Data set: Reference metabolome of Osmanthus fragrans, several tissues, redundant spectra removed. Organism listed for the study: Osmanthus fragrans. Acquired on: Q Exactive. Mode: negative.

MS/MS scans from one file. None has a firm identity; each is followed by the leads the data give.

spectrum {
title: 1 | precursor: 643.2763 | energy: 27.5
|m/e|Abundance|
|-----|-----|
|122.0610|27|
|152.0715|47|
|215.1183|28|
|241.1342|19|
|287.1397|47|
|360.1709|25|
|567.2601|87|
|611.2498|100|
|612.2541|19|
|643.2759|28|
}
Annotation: Neutral losses: CH4O to 611.2498. Low-mass fragments fit 122.0610 C7H8NO-.

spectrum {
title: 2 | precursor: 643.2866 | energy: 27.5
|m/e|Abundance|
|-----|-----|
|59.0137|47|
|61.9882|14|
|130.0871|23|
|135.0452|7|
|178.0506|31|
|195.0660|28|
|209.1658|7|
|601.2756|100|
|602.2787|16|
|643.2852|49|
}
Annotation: Neutral losses: C2H2O to 601.2756. Low-mass fragments fit 59.0137 C2H3O2-.

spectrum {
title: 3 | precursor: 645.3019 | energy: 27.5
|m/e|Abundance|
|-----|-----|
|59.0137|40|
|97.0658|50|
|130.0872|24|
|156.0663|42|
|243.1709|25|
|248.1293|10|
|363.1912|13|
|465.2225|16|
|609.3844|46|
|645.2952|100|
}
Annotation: Low-mass fragments fit 130.0872 C6H12NO2-, 97.0658 C6H9O-, 59.0137 C2H3O2-.

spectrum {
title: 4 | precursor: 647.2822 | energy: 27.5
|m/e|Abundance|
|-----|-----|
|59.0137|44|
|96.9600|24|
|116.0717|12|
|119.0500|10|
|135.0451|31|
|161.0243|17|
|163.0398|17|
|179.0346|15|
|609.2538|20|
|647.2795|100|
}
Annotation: Low-mass fragments fit 119.0500 C8H7O-, 116.0717 C5H10NO2-, 59.0137 C2H3O2-.

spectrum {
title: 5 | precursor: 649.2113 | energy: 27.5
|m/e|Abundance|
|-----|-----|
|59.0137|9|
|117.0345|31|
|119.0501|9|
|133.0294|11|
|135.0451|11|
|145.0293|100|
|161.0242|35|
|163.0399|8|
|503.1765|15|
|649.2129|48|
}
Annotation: Best ion formula, uncertain: C31H37O15-.
Assigned peaks: m/z 59.0137 C2H3O2-; m/z 117.0345 C8H5O-; m/z 119.0501 C8H7O-; m/z 133.0294 C8H5O2-; m/z 135.0451 C8H7O2-; m/z 145.0293 C9H5O2-; m/z 161.0242 C9H5O3-; m/z 163.0399 C9H7O3-; m/z 503.1765 C22H31O13- (loss of C9H6O2); m/z 649.2129 C31H37O15- precursor

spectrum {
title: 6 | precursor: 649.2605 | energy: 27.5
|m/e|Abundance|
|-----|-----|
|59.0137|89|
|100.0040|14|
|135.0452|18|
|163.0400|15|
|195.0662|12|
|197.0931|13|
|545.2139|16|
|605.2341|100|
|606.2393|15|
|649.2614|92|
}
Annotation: Low-mass fragments fit 100.0040 C3H2NO3-, 59.0137 C2H3O2-.

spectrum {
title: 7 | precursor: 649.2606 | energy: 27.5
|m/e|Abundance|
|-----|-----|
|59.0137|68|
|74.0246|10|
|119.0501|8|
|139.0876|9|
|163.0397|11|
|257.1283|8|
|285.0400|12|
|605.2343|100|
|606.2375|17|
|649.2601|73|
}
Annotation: Low-mass fragments fit 139.0876 C7H11N2O-, 119.0501 C8H7O-, 74.0246 C2H4NO2-, 59.0137 C2H3O2-.

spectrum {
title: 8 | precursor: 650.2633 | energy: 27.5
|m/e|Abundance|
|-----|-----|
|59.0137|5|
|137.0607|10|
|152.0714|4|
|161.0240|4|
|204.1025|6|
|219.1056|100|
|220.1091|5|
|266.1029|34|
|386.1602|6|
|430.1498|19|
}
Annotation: Low-mass fragments fit 59.0137 C2H3O2-.

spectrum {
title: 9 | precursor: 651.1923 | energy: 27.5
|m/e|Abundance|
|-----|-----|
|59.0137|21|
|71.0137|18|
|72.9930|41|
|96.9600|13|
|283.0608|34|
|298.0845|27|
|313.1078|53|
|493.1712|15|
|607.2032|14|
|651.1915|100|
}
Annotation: Likely formula C30H36O16 ([M-H]-, ion C30H35O16-).
Assigned peaks: m/z 59.0137 C2H3O2-; m/z 71.0137 C3H3O2-; m/z 72.9930 C2HO3-; m/z 298.0845 C17H14O5-•; m/z 493.1712 C24H29O11- (loss of C6H6O5); m/z 607.2032 C29H35O14- (loss of CO2); m/z 651.1915 C30H35O16- precursor

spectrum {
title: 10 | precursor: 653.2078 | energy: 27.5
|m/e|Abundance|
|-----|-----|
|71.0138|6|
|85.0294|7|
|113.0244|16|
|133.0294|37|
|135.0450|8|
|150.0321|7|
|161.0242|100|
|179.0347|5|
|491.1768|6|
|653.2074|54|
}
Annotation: Best ion formula, uncertain: C30H37O16-.
Assigned peaks: m/z 71.0138 C3H3O2-; m/z 85.0294 C4H5O2-; m/z 113.0244 C5H5O3-; m/z 133.0294 C8H5O2-; m/z 135.0450 C8H7O2-; m/z 161.0242 C9H5O3-; m/z 179.0347 C9H7O4-; m/z 491.1768 C21H31O13- (loss of C9H6O3); m/z 653.2074 C30H37O16- precursor

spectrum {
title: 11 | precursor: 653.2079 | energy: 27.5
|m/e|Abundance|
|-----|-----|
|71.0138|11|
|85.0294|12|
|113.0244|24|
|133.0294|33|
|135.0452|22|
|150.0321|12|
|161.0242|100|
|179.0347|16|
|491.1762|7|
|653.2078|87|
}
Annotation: Best ion formula, uncertain: C30H37O16-.
Assigned peaks: m/z 71.0138 C3H3O2-; m/z 85.0294 C4H5O2-; m/z 113.0244 C5H5O3-; m/z 133.0294 C8H5O2-; m/z 135.0452 C8H7O2-; m/z 150.0321 C8H6O3-•; m/z 161.0242 C9H5O3-; m/z 179.0347 C9H7O4-; m/z 653.2078 C30H37O16- precursor

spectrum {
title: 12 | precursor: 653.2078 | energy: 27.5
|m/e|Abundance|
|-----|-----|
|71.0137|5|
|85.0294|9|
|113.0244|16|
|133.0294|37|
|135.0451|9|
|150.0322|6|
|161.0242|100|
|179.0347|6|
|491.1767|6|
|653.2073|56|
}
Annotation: Best ion formula, uncertain: C30H37O16-.
Assigned peaks: m/z 71.0137 C3H3O2-; m/z 85.0294 C4H5O2-; m/z 113.0244 C5H5O3-; m/z 133.0294 C8H5O2-; m/z 135.0451 C8H7O2-; m/z 161.0242 C9H5O3-; m/z 179.0347 C9H7O4-; m/z 491.1767 C21H31O13- (loss of C9H6O3); m/z 653.2073 C30H37O16- precursor

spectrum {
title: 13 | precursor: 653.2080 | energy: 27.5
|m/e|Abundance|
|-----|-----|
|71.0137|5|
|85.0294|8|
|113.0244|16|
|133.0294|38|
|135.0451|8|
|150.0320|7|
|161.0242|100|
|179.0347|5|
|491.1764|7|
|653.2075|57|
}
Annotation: Best ion formula, uncertain: C30H37O16-.
Assigned peaks: m/z 71.0137 C3H3O2-; m/z 85.0294 C4H5O2-; m/z 113.0244 C5H5O3-; m/z 133.0294 C8H5O2-; m/z 135.0451 C8H7O2-; m/z 161.0242 C9H5O3-; m/z 179.0347 C9H7O4-; m/z 653.2075 C30H37O16- precursor

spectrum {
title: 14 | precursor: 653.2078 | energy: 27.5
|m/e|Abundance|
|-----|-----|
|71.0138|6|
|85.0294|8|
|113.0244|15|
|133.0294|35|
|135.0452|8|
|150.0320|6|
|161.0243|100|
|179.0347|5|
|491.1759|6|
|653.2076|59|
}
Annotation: Best ion formula, uncertain: C30H37O16-.
Assigned peaks: m/z 71.0138 C3H3O2-; m/z 85.0294 C4H5O2-; m/z 113.0244 C5H5O3-; m/z 133.0294 C8H5O2-; m/z 135.0452 C8H7O2-; m/z 161.0243 C9H5O3-; m/z 179.0347 C9H7O4-; m/z 653.2076 C30H37O16- precursor

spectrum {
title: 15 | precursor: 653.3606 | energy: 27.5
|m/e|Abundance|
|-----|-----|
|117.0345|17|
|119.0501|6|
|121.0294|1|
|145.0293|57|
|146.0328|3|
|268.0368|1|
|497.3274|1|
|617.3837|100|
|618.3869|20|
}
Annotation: Likely formula C39H54O6 ([M+Cl]-, ion C39H54ClO6-).

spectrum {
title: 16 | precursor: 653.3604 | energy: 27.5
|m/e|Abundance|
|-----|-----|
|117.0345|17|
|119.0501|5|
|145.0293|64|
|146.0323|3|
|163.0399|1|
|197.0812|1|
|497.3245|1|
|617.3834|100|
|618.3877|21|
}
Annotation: Likely formula C39H54O6 ([M+Cl]-, ion C39H54ClO6-).

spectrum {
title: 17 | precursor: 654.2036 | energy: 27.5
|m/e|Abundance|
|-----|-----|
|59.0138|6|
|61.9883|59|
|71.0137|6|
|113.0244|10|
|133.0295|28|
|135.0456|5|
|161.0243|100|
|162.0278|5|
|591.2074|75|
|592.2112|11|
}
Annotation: Low-mass fragments fit 113.0244 C5H5O3-, 71.0137 C3H3O2-, 59.0138 C2H3O2-.

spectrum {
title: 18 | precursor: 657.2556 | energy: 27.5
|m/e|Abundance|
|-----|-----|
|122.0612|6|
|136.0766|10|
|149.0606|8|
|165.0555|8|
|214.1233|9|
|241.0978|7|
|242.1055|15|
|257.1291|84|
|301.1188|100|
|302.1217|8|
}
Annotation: Best ion formula, uncertain: C35H37N4O9-.

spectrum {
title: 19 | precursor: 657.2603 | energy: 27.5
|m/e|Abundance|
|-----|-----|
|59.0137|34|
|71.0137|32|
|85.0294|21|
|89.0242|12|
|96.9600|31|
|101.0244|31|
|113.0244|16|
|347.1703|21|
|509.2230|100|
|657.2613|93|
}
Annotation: Low-mass fragments fit 113.0244 C5H5O3-, 101.0244 C4H5O3-, 89.0242 C3H5O3-, 85.0294 C4H5O2-, 71.0137 C3H3O2-, 59.0137 C2H3O2-. Often a marker: 113.0244 (hexuronic acid or hexose fragment); isomers are possible. Candidate ion formulas, none certain: C32H41N4O9S- 0.09.

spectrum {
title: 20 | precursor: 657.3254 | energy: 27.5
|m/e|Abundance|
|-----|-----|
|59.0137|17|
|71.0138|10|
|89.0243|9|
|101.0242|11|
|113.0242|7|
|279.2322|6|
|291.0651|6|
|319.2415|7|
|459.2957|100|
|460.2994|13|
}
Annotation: Low-mass fragments fit 113.0242 C5H5O3-, 101.0242 C4H5O3-, 89.0243 C3H5O3-, 71.0138 C3H3O2-, 59.0137 C2H3O2-.

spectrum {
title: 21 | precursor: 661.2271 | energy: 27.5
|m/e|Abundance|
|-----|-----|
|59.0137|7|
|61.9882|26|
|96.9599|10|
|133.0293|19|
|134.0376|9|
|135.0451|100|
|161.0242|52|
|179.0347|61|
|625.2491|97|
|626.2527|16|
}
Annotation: Best ion formula, uncertain: C30H42ClO14-.
Assigned peaks: m/z 59.0137 C2H3O2-; m/z 133.0293 C8H5O2-; m/z 135.0451 C8H7O2-; m/z 161.0242 C9H5O3-; m/z 179.0347 C9H7O4-

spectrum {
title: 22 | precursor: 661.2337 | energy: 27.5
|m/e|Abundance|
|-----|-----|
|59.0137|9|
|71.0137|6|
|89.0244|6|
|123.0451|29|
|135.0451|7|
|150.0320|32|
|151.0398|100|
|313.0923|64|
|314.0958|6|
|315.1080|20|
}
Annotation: Best ion formula, uncertain: C29H41O17-.
Assigned peaks: m/z 59.0137 C2H3O2-; m/z 71.0137 C3H3O2-; m/z 89.0244 C3H5O3-; m/z 123.0451 C7H7O2-; m/z 135.0451 C8H7O2-; m/z 150.0320 C8H6O3-•; m/z 151.0398 C8H7O3-

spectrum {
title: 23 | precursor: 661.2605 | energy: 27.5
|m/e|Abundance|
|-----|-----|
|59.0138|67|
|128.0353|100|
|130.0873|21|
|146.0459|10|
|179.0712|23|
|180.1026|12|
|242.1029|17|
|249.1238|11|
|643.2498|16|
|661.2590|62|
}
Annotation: Neutral losses: H2O to 643.2498. Low-mass fragments fit 130.0873 C6H12NO2-, 128.0353 C5H6NO3-, 59.0138 C2H3O2-.

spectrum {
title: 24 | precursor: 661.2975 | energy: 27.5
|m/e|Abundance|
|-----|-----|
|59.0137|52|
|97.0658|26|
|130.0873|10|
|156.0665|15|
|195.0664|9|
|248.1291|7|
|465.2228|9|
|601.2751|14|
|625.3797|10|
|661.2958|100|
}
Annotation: Low-mass fragments fit 130.0873 C6H12NO2-, 97.0658 C6H9O-, 59.0137 C2H3O2-.

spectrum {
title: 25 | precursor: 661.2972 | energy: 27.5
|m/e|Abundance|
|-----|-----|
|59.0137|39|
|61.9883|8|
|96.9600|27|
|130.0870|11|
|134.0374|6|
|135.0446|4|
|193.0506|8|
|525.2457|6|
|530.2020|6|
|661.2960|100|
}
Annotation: Low-mass fragments fit 59.0137 C2H3O2-.

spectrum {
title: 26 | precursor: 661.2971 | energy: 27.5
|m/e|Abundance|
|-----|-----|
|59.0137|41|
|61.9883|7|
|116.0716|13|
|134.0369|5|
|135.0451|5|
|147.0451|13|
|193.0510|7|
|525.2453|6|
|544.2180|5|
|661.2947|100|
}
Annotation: Low-mass fragments fit 116.0716 C5H10NO2-, 59.0137 C2H3O2-.

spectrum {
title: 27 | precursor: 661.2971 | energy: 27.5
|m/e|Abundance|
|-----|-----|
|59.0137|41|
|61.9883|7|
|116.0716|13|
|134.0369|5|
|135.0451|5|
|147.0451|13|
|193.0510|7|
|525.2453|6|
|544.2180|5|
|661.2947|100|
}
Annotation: Low-mass fragments fit 116.0716 C5H10NO2-, 59.0137 C2H3O2-.

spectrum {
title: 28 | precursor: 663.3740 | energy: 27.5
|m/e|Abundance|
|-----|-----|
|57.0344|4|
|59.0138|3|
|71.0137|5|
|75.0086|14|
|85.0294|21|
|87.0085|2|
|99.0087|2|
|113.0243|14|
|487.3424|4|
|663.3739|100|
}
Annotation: [M-H]- of C36H56O11; a weak lead is CC1(C)CCC2(C(=O)O)CCC3(C)C(=CCC4C5(C)CCC(OC6OC(C(=O)O)C(O)C(O)C6O)C(C)(CO)C5CCC43C)C2C1O or something close to it.
Assigned peaks: m/z 57.0344 C3H5O-; m/z 59.0138 C2H3O2-; m/z 71.0137 C3H3O2-; m/z 75.0086 C2H3O3-; m/z 85.0294 C4H5O2-; m/z 87.0085 C3H3O3-; m/z 99.0087 C4H3O3-; m/z 113.0243 C5H5O3-; m/z 487.3424 C30H47O5- (loss of C6H8O6); m/z 663.3739 C36H55O11- precursor

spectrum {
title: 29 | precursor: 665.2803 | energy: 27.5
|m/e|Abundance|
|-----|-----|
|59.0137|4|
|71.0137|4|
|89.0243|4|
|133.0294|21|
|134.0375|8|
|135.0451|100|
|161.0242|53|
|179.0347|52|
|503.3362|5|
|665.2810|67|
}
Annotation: No annotation.

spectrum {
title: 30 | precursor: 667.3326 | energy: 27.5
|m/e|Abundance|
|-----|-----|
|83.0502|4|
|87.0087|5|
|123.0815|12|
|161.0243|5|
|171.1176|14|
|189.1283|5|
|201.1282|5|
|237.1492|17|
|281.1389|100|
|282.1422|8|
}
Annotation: Low-mass fragments fit 123.0815 C8H11O-, 87.0087 C3H3O3-.

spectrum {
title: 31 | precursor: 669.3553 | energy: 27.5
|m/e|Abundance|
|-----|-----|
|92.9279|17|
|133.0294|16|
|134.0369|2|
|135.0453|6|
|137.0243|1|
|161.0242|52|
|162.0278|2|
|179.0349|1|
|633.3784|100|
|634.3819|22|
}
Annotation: Likely formula C39H54O7 ([M+Cl]-, ion C39H54ClO7-).

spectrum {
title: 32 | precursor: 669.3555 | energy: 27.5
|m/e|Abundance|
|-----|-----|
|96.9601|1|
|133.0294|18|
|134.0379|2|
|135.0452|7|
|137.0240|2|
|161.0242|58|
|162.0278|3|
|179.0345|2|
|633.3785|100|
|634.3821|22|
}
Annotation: Likely formula C39H54O7 ([M+Cl]-, ion C39H54ClO7-).

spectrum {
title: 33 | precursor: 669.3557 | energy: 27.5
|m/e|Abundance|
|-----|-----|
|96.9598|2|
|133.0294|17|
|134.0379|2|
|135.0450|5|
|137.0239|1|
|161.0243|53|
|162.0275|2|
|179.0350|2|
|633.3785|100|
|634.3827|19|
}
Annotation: Likely formula C39H54O7 ([M+Cl]-, ion C39H54ClO7-).

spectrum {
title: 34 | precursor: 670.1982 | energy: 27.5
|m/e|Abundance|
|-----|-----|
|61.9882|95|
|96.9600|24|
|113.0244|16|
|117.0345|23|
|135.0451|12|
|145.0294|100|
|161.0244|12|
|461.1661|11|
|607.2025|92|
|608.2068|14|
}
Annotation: Low-mass fragments fit 117.0345 C8H5O-, 113.0244 C5H5O3-. Often a marker: 113.0244 (hexuronic acid or hexose fragment); isomers are possible.
